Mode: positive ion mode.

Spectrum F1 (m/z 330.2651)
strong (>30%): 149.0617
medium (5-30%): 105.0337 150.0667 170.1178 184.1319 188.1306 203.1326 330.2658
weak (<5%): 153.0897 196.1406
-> Tentative composition C18H36NO4+. Retention time: 241 s.
Peak assignments: m/z 105.0337 C7H5O+; m/z 149.0617 C9H9O2+; m/z 170.1178 C9H16NO2+; m/z 188.1306 C9H18NO3+; m/z 330.2658 C18H36NO4+ precursor

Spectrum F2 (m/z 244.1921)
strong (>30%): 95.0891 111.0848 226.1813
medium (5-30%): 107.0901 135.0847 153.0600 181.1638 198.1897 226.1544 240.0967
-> Composition C13H26NO3+; not identified further. Some main peaks are unassigned, so the spectrum may be mixed. Retention time: 247 s.

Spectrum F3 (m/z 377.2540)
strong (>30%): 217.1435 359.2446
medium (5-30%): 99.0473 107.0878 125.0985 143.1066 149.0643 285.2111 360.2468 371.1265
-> Tentative composition C19H37O7+. Retention time: 240 s.
Peak assignments: m/z 107.0878 C8H11+; m/z 125.0985 C8H13O+; m/z 143.1066 C8H15O2+; m/z 217.1435 C11H21O4+; m/z 285.2111 C16H29O4+; m/z 359.2446 C19H35O6+

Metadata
Species: Homo sapiens
Mass spectrometer: maXis
Study design: Skin and body-site metabolomes of human volunteers (surfers) sampled at several body sites. Each volunteer was swabbed at up to nine body sites, allowing comparison of metabolite profiles between body sites.
Preparation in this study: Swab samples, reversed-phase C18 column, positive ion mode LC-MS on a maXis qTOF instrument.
Sample: material: skin swab, head; method: C18 column, positive mode, maXis
Data set: Surferbiome Morocco
